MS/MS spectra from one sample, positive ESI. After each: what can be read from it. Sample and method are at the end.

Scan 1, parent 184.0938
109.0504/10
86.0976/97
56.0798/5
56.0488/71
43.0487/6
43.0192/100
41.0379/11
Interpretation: The ion is C7H15NNaO3+. Another ion of the same compound would help confirm this. tR 20.0 min.

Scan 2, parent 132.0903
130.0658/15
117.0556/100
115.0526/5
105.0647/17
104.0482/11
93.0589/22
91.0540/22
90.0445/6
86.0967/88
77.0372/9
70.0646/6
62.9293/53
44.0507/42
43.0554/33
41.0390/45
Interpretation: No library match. Formula: undetermined. By mass alone: 86.0967 C5H12N+, 70.0646 C4H8N+. tR 20.0 min.

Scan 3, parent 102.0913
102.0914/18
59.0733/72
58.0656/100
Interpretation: [M]+ of C5H12NO; probably Glycine betaine aldehyde, C[N+](C)(C)CC=O or a near isomer. Likely class: Organonitrogen compounds. tR 20.1 min.
Peak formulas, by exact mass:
- 102.0914 C5H12NO+ precursor
- 58.0656 C3H8N+ (loss of C2H4O)
Ranked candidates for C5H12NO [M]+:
- Glycine betaine aldehyde, C[N+](C)(C)CC=O (47%)
- not listed (53%)

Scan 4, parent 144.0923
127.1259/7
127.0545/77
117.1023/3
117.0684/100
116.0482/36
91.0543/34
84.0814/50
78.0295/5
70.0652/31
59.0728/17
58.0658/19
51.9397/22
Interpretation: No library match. Formula: undetermined. By mass alone: 91.0543 C7H7+. tR 20.2 min.

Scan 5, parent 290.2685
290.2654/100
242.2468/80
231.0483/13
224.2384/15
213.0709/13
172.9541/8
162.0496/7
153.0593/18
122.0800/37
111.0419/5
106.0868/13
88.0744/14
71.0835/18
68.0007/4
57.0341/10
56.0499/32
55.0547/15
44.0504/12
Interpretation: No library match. Formula: undetermined. By mass alone: 106.0868 C4H12NO2+, 57.0341 C3H5O+, 56.0499 C3H6N+, 55.0547 C4H7+, 44.0504 C2H6N+. tR 20.3 min.

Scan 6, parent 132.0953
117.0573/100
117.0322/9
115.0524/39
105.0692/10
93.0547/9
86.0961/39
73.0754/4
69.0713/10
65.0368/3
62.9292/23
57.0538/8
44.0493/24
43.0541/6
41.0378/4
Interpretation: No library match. Formula: undetermined. tR 20.3 min.

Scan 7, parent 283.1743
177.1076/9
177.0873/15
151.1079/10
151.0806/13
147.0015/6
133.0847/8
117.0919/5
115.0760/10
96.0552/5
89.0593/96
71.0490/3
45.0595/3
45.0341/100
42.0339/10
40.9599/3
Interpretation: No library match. Tentative formulas, best first: C12H27O7+, score 0.58. Top candidate: [M+H]+ of C12H26O7. If C12H27O7+: main product ions: 117.0919 C6H13O2+, 115.0760 C6H11O2+, 89.0593 C4H9O2+, 45.0341 C2H5O+. tR 20.4 min.

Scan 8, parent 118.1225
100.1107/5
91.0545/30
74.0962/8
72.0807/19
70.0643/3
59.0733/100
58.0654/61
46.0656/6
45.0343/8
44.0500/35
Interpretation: Likely N,N-Diethylethanolamine, CCN(CC)CCO (C6H15NO, [M+H]+). tR 20.4 min.
Peak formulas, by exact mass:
- 74.0962 C4H12N+ (loss of C2H4O)
- 72.0807 C4H10N+ (loss of C2H6O)
- 58.0654 C3H8N+ (loss of C3H8O)
- 46.0656 C2H8N+ (loss of C4H8O)
- 45.0343 C2H5O+ (loss of C4H11N)
- 44.0500 C2H6N+ (loss of C4H10O)
Ranked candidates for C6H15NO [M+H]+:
- N,N-Diethylethanolamine, CCN(CC)CCO (79%)
- not listed (21%)

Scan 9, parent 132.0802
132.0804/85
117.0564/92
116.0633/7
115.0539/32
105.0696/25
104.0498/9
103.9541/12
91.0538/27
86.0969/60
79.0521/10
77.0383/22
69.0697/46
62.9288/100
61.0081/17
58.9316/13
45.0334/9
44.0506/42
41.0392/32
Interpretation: The ion is C9H10N+. tR 20.4 min.

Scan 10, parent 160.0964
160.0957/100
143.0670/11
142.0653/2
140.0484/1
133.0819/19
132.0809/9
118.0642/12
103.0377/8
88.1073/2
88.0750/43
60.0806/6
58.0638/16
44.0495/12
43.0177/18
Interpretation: Ion C7H14NO3+, likely [M+H]+ of C7H13NO3; structure open. A better scan would help confirm this. tR 20.4 min.
Peak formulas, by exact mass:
- 160.0957 C7H14NO3+ precursor
- 88.0750 C4H10NO+ (loss of C3H4O2)
- 60.0806 C3H10N+
- 44.0495 C2H6N+
- 43.0177 C2H3O+

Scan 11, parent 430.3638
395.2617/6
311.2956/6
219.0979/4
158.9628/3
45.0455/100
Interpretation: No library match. Tentative formulas, best first: C23H48N3O4+, score 0.38. tR 20.5 min.

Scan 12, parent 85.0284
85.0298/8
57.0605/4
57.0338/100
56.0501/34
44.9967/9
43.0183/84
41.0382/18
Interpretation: The ion is C4H5O2+. A better scan would help confirm this. tR 20.5 min.
Peak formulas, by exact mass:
- 57.0338 C3H5O+ (loss of CO)
- 44.9967 CHO2+ (loss of C3H4)
- 43.0183 C2H3O+ (loss of C2H2O)
- 41.0382 C3H5+ (loss of CO2)

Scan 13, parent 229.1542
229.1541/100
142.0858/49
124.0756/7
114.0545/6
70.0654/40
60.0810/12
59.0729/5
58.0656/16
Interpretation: Likely Tmap, CC(C(=O)N1CCCC1C(=O)[O-])[N+](C)(C)C (C11H21N2O3, [M]+). tR 20.5 min.
Peak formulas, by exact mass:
- 229.1541 C11H21N2O3+ precursor
- 142.0858 C7H12NO2+ (loss of C4H9NO)
- 124.0756 C7H10NO+
- 114.0545 C5H8NO2+
- 70.0654 C4H8N+ pyrrolinium (proline/pyrrolidine immonium)
- 60.0810 C3H10N+ protonated trimethylamine
- 58.0656 C3H8N+
Ranked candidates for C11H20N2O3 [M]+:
- Tmap, CC(C(=O)N1CCCC1C(=O)[O-])[N+](C)(C)C (70%)
- not listed (30%)

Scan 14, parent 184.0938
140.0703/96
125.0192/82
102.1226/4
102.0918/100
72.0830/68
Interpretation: Ion C7H15NNaO3+, likely [M+Na]+ of C7H15NO3; structure open. tR 20.6 min.

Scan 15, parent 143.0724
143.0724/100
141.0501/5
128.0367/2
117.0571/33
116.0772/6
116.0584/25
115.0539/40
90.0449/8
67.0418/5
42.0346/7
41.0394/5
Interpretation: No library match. Formula: undetermined. By mass alone: 115.0539 C9H7+, 41.0394 C3H5+. tR 20.6 min.

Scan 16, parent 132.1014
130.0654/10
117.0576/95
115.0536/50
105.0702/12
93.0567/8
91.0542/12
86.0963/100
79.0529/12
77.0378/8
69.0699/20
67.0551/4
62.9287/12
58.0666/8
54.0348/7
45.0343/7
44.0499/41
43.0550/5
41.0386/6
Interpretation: [M+H]+ of C6H13NO2; probably Leucine, CC(C)CC(N)C(=O)O or a near isomer. tR 20.7 min.

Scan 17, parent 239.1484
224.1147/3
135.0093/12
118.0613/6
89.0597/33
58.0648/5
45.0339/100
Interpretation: [M+H]+ of C10H22O6; probably pentaethylene glycol, OCCOCCOCCOCCOCCO or a near isomer. tR 20.9 min.
Peak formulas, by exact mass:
- 89.0597 C4H9O2+
- 45.0339 C2H5O+
Ranked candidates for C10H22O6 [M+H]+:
- pentaethylene glycol, OCCOCCOCCOCCOCCO (38%)
- not listed (62%)

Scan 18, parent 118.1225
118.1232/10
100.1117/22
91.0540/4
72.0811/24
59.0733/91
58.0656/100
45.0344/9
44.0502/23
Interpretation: Likely N,N-Diethylethanolamine, CCN(CC)CCO (C6H15NO, [M+H]+). tR 20.9 min.
Peak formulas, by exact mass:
- 118.1232 C6H16NO+ precursor
- 100.1117 C6H14N+ (loss of H2O)
- 72.0811 C4H10N+ (loss of C2H6O)
- 58.0656 C3H8N+ (loss of C3H8O)
- 45.0344 C2H5O+ (loss of C4H11N)
- 44.0502 C2H6N+ (loss of C4H10O)
Ranked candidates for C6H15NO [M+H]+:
- N,N-Diethylethanolamine, CCN(CC)CCO (80%)
- not listed (20%)

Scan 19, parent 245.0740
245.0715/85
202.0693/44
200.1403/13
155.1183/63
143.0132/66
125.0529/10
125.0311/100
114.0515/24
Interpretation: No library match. Formula: undetermined. Neutral losses: HNCO to 202.0693. tR 20.9 min.

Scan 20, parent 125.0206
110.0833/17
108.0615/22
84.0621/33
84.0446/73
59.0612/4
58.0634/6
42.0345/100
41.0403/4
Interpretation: Best ion formula, uncertain: C4H6NaO3+. A better scan would help confirm this. Much of the strong signal is not assigned to this ion. tR 21.0 min.

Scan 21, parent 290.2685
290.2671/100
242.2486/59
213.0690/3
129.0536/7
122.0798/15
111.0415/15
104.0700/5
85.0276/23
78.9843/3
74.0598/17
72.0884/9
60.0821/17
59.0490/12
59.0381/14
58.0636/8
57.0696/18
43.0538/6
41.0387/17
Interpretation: [M]+ of C16H36NO3; a weak lead is dodecyl-hydroxy-bis(2-hydroxyethyl)azanium, CCCCCCCCCCCC[N+](O)(CCO)CCO or something close to it. Likely class: Organonitrogen compounds. tR 21.0 min.
Peak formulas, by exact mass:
- 290.2671 C16H36NO3+ precursor
- 242.2486 C15H32NO+ (loss of CH4O2)
- 104.0700 C4H10NO2+
- 85.0276 C4H5O2+
- 74.0598 C3H8NO+
- 59.0490 C3H7O+
- 57.0696 C4H9+
- 43.0538 C3H7+
- 41.0387 C3H5+
Ranked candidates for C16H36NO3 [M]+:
- dodecyl-hydroxy-bis(2-hydroxyethyl)azanium, CCCCCCCCCCCC[N+](O)(CCO)CCO (58%)
- CCCCCCCCCCCC[N+](CO)(CO)CCO (in silico) (5%)
- not listed (37%)

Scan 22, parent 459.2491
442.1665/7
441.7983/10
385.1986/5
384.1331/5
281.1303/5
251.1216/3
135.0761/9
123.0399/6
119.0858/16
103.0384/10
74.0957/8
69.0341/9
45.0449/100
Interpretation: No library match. Tentative formulas, best first: C25H35N2O6+, score 0.24. By mass alone: 119.0858 C9H11+, 103.0384 C4H7O3+, 74.0957 C4H12N+, 69.0341 C4H5O+. tR 21.1 min.

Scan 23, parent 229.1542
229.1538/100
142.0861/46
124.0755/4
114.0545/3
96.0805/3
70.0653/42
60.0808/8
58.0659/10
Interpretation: [M]+ of C11H21N2O3; best candidate, uncertain: Tmap, CC(C(=O)N1CCCC1C(=O)[O-])[N+](C)(C)C. tR 21.1 min.
Peak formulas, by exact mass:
- 229.1538 C11H21N2O3+ precursor
- 142.0861 C7H12NO2+ (loss of C4H9NO)
- 124.0755 C7H10NO+
- 114.0545 C5H8NO2+
- 96.0805 C6H10N+
- 70.0653 C4H8N+
- 60.0808 C3H10N+
- 58.0659 C3H8N+
Ranked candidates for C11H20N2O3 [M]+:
- Tmap, CC(C(=O)N1CCCC1C(=O)[O-])[N+](C)(C)C (70%)
- not listed (30%)

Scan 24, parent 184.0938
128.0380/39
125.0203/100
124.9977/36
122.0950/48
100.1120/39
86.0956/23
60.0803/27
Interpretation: Ion C7H15NNaO3+, likely [M+Na]+ of C7H15NO3; structure open. Likely class: Organonitrogen compounds. Another ion of the same compound would help confirm this. tR 21.1 min.
Peak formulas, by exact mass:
- 125.0203 C4H6NaO3+ (loss of C3H9N)
- 100.1120 C6H14N+ (loss of CHNaO3)
- 86.0956 C5H12N+ (loss of C2H3NaO3)
- 60.0803 C3H10N+

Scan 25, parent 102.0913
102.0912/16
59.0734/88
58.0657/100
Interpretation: [M]+ of C5H12NO; probably Glycine betaine aldehyde, C[N+](C)(C)CC=O or a near isomer. tR 21.2 min.
Peak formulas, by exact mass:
- 102.0912 C5H12NO+ precursor
- 58.0657 C3H8N+ (loss of C2H4O)
Ranked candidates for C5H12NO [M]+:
- Glycine betaine aldehyde, C[N+](C)(C)CC=O (47%)
- not listed (53%)

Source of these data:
Sample origin: Homo sapiens
Instrument: 6545 Q-TOF LC/MS
Sample metadata: dose: 8 uL injection
Study: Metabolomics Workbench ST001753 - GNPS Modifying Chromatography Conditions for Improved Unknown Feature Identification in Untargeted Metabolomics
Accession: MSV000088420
